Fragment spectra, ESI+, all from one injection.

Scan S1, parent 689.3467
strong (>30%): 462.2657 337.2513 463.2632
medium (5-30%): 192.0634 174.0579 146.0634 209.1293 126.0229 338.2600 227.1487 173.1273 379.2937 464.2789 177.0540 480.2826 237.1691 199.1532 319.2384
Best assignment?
Ion formula probably C36H53N2O9S+. (p = 0.53). It comes off at 5.3 min.
Candidates for C36H52N2O9S [M+H]+, with the chance of each: 0.16 CC(CCC(=O)NCCS(=O)(=O)O)C1CCC2C3C(O)CC4CC(OC(=O)CC5C(=O)Nc6ccccc65)CCC4(C)C3CC(O)C12C (in silico); 0.84 something else
Peak formulas, by exact mass: 464.2789 = C29H38NO4+; 462.2657 = C26H40NO4S+; 379.2937 = C22H39N2O3+; 338.2600 = C24H34O+•; 319.2384 = C19H31N2O2+; 237.1691 = C11H25O5+; 177.0540 = C10H9O3+; 174.0579 = C7H12NO2S+; 173.1273 = C8H17N2O2+; 146.0634 = C6H12NOS+

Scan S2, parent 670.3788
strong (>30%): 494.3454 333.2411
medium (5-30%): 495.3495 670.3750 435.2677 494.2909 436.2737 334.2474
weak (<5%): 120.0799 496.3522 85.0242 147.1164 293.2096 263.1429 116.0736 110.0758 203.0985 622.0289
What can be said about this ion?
Ion C34H56NO12+, likely [M+H]+ of C34H55NO12; structure open. (p = 0.86). It comes off at 5.4 min.
Candidates for C34H55NO12 [M+H]+, with the chance of each: 0.22 C[N+](C)(C)CC(CC(=O)[O-])OC(=O)CCCCCCCCCCCCCCc1cc(O)cc(OC2OC(C(=O)O)C(O)C(O)C2O)c1 (in silico); 0.78 something else
Peak formulas, by exact mass: 670.3750 = C34H56NO12+ precursor; 494.3454 = C28H48NO6+; 333.2411 = C21H33O3+; 120.0799 = C8H10N+

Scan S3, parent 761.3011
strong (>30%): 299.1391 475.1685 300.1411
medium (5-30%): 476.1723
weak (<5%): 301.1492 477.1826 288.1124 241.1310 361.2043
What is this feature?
[M+H]+ of C39H44N4O12; a weak lead is Bilirubin glucuronide, C=CC1=C(C)C(=Cc2[nH]c(Cc3[nH]c(C=C4NC(=O)C(C)=C4C=C)c(C)c3CCC(=O)O)c(CCC(=O)OC3OC(C(=O)O)C(O)C(O)C3O)c2C)NC1=O or something close to it. (p = 0.52). It comes off at 5.7 min.
Candidates for C39H44N4O12 [M+H]+, with the chance of each: 0.23 Bilirubin glucuronide, C=CC1=C(C)C(=Cc2[nH]c(Cc3[nH]c(C=C4NC(=O)C(C)=C4C=C)c(C)c3CCC(=O)O)c(CCC(=O)OC3OC(C(=O)O)C(O)C(O)C3O)c2C)NC1=O; 0.21 mono(glucosyluronic acid)bilirubin, C=CC1=C(C)C(=Cc2[nH]c(Cc3[nH]c(C=C4NC(=O)C(C)=C4C=C)c(C)c3CCC(=O)OC3OC(C(=O)O)C(O)C(O)C3O)c(CCC(=O)O)c2C)NC1=O; 0.03 C=CC1=C(C)C(=Cc2[nH]c(Cc3[nH]c(C=C4NC(=O)C(C)=C4C=C)c(C)c3CCC(=O)O)c(CCC(=O)OC3C(O)C(O)OC(C(=O)O)C3O)c2C)NC1=O; 0.03 C=CC1=C(C)C(=Cc2[nH]c(Cc3[nH]c(C=C4NC(=O)C(C)=C4C=C)c(C)c3CCC(=O)O)c(CCC(=O)OC3C(O)OC(C(=O)O)C(O)C3O)c2C)NC1=O; 0.50 something else
Peak formulas, by exact mass: 475.1685 = C23H27N2O9+; 299.1391 = C17H19N2O3+

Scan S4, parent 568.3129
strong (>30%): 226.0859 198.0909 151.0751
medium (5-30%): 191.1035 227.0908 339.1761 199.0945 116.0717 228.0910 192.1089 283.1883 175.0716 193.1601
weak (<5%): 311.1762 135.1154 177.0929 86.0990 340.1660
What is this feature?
Ion formula probably C29H46NO10+. This scan alone may not settle the call. (p = 0.78). It comes off at 5.8 min.
Peak formulas, by exact mass: 226.0859 = C14H12NO2+; 198.0909 = C13H12NO+; 151.0751 = C9H11O2+

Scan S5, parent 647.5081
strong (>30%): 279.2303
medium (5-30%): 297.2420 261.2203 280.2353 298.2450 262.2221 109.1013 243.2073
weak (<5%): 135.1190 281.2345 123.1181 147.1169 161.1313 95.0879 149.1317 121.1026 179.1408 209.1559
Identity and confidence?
Ion formula probably C36H71O9+. (p = 0.57). It comes off at 6.1 min.
Peak formulas, by exact mass: 297.2420 = C18H33O3+; 279.2303 = C18H31O2+; 261.2203 = C18H29O+; 161.1313 = C12H17+; 147.1169 = C11H15+; 109.1013 = C8H13+

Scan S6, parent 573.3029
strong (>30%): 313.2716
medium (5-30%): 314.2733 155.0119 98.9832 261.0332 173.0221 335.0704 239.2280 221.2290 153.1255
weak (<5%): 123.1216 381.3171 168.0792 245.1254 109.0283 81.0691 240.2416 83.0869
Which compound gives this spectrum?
Probably LPI 16:0, C25H49O12P, as [M+H]+. (p = 0.84). It comes off at 6.3 min.
Peak formulas, by exact mass: 313.2716 = C19H37O3+; 98.9832 = H4O4P+

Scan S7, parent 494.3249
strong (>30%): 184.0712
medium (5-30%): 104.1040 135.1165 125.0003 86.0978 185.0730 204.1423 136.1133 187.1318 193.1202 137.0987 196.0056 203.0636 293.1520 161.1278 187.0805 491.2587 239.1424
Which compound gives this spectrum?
Ion formula probably C24H49NO7P+. It comes off at 6.3 min.

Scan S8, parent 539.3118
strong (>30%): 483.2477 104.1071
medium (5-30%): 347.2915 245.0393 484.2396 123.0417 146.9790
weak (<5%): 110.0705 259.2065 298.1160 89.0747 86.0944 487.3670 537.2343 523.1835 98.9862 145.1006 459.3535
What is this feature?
Precursor loses C4H8 to 483.2477. Fragments with one fitting formula: 104.1071 C5H14NO+. Often a marker: 104.1071 (choline); isomers are possible. It comes off at 6.5 min.

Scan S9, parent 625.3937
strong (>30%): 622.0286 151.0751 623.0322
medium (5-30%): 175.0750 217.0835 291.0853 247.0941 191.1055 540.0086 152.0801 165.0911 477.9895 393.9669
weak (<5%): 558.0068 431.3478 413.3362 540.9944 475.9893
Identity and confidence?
Ion C34H57O10+, likely [M+H]+ of C34H56O10; structure open. Some main peaks are unassigned, so the spectrum may be mixed. It comes off at 6.5 min.

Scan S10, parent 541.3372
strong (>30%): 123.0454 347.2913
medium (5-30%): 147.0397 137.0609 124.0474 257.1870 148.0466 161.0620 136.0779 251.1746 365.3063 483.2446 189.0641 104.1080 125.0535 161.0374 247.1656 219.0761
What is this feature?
Ion formula probably C29H49O9+. This scan alone may not settle the call. It comes off at 6.5 min.

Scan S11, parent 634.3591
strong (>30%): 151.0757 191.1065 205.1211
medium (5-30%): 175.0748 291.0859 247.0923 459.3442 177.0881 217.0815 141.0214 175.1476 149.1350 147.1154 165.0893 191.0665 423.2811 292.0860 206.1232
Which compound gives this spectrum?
Ion formula probably C34H52NO10+. Another ion of the same compound would help confirm this. (p = 0.78). It comes off at 6.6 min.
Peak formulas, by exact mass: 459.3442 = C29H47O4+; 291.0859 = C15H15O6+; 205.1211 = C13H17O2+; 191.1065 = C12H15O2+; 175.1476 = C13H19+; 175.0748 = C11H11O2+; 151.0757 = C9H11O2+

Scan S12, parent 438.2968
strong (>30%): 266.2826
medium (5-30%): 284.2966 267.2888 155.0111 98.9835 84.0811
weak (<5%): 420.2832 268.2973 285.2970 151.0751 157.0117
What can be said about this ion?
A weak lead: LPE O-16:1, C21H44NO6P, [M+H]+. This scan alone may not settle the call. (p = 0.68). It comes off at 6.8 min.
Peak formulas, by exact mass: 266.2826 = C18H36N+; 98.9835 = H4O4P+; 84.0811 = C5H10N+

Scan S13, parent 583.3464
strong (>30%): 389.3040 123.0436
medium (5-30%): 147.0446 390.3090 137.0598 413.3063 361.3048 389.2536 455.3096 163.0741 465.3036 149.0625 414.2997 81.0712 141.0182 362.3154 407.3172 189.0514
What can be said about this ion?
Fragments with one fitting formula: 141.0182 C6H5O4+, 137.0598 C8H9O2+, 123.0436 C7H7O2+. It comes off at 6.8 min.

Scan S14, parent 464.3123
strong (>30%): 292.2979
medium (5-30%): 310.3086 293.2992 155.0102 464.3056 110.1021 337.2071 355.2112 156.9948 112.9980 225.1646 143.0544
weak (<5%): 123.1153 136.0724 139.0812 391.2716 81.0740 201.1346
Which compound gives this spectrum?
A weak lead: LPE O-18:2, C23H46NO6P, [M+H]+. (p = 0.53). It comes off at 6.9 min.
Peak formulas, by exact mass: 310.3086 = C20H40NO+; 292.2979 = C20H38N+; 155.0102 = C3H8O5P+

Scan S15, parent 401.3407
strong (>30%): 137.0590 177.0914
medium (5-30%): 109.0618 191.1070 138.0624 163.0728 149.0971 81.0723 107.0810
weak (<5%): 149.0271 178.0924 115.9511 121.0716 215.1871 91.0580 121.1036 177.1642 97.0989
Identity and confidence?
The ion is C27H45O2+. This scan alone may not settle the call. (p = 0.93). It comes off at 7.1 min.
Candidates for C27H44O2 [M+H]+, with the chance of each: 0.12 CC(=CCCC1(C)CCc2cc(O)cc(C)c2O1)CCCC(C)CCCC(C)C; 0.10 CC(=CCCC(C)CCCC1(C)CCc2cc(O)cc(C)c2O1)CCCC(C)C; 0.06 CC(C)=CCCC(C)CCCC(C)CCCC1(C)CCc2cc(O)cc(C)c2O1; 0.72 something else
Peak formulas, by exact mass: 191.1070 = C12H15O2+; 177.0914 = C11H13O2+; 137.0590 = C8H9O2+

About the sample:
Organism or sample type: Mus musculus
Acquired on: maXis
Sample: method: C18 reverse phase, ESI positive, maXis Impact HD; material: caecum; extract: methanol-water (7:3); background: antibiotic treated (ampicillin, vancomycin, neomycin, metronidazole); health: healthy; treatment: gavage of Glycocholic acid
Title: Antibiotic Mice All Tissue
